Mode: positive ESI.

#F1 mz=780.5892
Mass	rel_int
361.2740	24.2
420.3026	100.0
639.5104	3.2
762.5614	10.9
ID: Best ion formula, uncertain: C45H83NO7P+. A better scan would help confirm this. Observed at 23.0 min.
Annotated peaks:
  361.2740 C23H37O3+

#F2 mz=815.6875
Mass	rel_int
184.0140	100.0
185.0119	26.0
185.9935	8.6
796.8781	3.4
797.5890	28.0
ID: Best ion formula, uncertain: C47H94N2O6P+. The selected precursor is its M+2 isotope peak. Observed at 23.2 min.

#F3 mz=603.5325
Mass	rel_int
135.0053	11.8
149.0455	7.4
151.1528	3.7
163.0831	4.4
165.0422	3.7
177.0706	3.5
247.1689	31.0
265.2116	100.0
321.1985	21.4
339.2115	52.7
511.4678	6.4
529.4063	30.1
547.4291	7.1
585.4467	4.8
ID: Composition C39H71O4+; not identified further. A better scan would help confirm this. Some main peaks are unassigned, so the spectrum may be mixed. Observed at 23.3 min.

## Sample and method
Organism or sample type: Homo sapiens
MS platform: LTQ Velos ETD
This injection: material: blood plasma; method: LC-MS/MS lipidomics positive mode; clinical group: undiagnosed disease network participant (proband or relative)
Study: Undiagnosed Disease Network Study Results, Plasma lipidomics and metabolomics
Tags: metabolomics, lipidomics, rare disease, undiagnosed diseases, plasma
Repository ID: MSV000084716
